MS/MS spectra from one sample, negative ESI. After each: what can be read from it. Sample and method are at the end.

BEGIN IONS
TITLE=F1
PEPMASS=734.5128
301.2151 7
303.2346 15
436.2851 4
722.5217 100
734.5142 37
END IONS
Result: Composition C42H73NO7P-; not identified further. A better scan would help confirm this. Some main peaks are unassigned, so the spectrum may be mixed. RT = 135 s Collision energy 30.

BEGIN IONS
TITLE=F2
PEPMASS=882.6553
808.6245 100 C47H87NO7P-
882.6612 15 C50H93NO9P- (precursor)
END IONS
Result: Ion C50H93NO9P-, likely [M+CH3COO]- of C48H90NO7P; structure open. RT = 135 s Collision energy 30.

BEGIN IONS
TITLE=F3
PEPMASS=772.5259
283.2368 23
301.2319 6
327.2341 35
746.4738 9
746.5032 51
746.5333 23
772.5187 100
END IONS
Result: Composition C43H76NNaO7P-; not identified further. Another ion of the same compound would help confirm this. RT = 135 s Collision energy 30.

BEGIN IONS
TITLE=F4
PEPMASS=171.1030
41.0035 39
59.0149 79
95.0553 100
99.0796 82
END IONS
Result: Composition C9H15O3-; not identified further. A better scan would help confirm this. Some main peaks are unassigned, so the spectrum may be mixed. RT = 136 s Collision energy 30.

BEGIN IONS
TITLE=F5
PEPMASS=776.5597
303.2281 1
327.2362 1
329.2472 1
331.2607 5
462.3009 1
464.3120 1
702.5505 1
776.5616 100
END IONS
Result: Best ion formula, uncertain: C45H79NO7P-. A better scan would help confirm this. RT = 136 s Collision energy 30.

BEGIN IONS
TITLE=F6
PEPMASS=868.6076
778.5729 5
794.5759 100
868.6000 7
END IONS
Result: Best ion formula, uncertain: C48H87NO10P-. RT = 136 s Collision energy 30.

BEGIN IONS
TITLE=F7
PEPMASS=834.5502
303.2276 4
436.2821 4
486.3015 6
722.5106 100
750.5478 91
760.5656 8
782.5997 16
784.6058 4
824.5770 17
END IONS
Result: Best ion formula, uncertain: C43H81NO12P-. RT = 137 s Collision energy 30.

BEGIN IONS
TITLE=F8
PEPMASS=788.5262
281.2477 11 C18H33O2-
301.2184 8 C20H29O2-
327.2307 4 C15H36O5P-
436.2801 3
714.5217 2 C43H73NO5P-
714.5554 2
720.4991 51 C41H71NO7P-
738.5030 8
770.4805 4
788.5248 100 C45H75NO8P- (precursor)
END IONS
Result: [M-H]- of PE 40:7, C45H76NO8P. A better scan would help confirm this. RT = 138 s Collision energy 30.

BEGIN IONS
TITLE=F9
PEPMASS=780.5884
271.2067 1 C19H27O-
303.2332 2 C20H31O2-
315.1966 3 C20H27O3-
317.2104 3 C20H29O3-
331.2630 8 C22H35O2-
332.2634 1
462.2988 1 C23H45NO6P-
464.3121 2 C23H47NO6P-
466.3299 1 C23H49NO6P-
730.5502 1 C44H77NO5P-
762.5053 5
766.5527 1
780.5895 100 C45H83NO7P- (precursor)
END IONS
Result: Tentatively the lipid PE O-40:4 (C45H84NO7P, [M-H]-). RT = 139 s Collision energy 30.

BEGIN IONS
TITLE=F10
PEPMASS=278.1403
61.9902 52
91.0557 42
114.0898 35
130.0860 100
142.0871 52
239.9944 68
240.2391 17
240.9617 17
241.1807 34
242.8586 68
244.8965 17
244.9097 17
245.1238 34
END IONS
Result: Best ion formula, uncertain: C15H20NO4-. Some main peaks are unassigned, so the spectrum may be mixed. RT = 140 s Collision energy 30.

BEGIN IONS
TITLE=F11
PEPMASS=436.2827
78.9589 5 O3P-
140.0119 11 C2H7NO4P-
196.0365 25
239.2378 13 C16H31O-
375.2302 6 C19H36O5P-
436.2843 100 C21H43NO6P- (precursor)
END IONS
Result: Composition C21H43NO6P-; not identified further. Likely class: Glycerophospholipids. RT = 140 s Collision energy 30.

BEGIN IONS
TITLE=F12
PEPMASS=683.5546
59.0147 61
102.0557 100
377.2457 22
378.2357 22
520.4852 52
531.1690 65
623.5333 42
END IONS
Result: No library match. No formula scored well. Losses from the precursor: C2H4O2 to 623.5333. Low-mass fragments fit 102.0557 C4H8NO2-, 59.0147 C2H3O2-. RT = 141 s Collision energy 30.

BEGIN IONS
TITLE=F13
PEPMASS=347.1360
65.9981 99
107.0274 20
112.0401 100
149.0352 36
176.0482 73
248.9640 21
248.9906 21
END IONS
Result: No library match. Formula candidates: C16H19N4O5- (score 0.63, explains 72%). Top candidate: [M-H]- of C16H20N4O5. Assuming C16H19N4O5-: assigned ions: 149.0352 C7H5N2O2-, 112.0401 C5H6NO2-, 65.9981 C3NO-. RT = 141 s Collision energy 30.

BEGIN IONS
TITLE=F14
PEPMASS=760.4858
253.2156 24 C14H30NaO2-
283.2577 62
301.2139 13 C18H30NaO2-
315.1914 66
327.2380 40
436.2815 62
448.3114 31
462.3141 16
508.3343 100
686.4354 39
686.4905 97
697.5022 78
END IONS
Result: Best ion formula, uncertain: C41H72NNaO8P-. Another ion of the same compound would help confirm this. RT = 141 s Collision energy 30.

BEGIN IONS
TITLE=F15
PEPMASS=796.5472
315.1970 4 C20H27O3-
464.3292 2 C27H47NO3P-
575.3920 3
613.2238 3
703.4940 2 C38H72O9P-
722.5130 47 C41H73NO7P-
722.5726 2
737.4744 4 C41H70O9P-
744.5626 4
746.5544 2
762.5350 3
764.5341 8
778.5093 19
796.5491 100 C44H79NO9P- (precursor)
END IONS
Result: Best ion formula, uncertain: C44H79NO9P-. Another ion of the same compound would help confirm this. RT = 141 s Collision energy 30.

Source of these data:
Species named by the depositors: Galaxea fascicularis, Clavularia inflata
Acquired on: ABI Sciex 6600 TripleTOF
Sample metadata: treatment: control (27 °C); material: whole coral holobiont; time: 72 h; method: HILIC, negative mode; chromatography: HILIC; ACQUITY UPLC BEH Amide (100 x 2.1mm,1.7um)
Study: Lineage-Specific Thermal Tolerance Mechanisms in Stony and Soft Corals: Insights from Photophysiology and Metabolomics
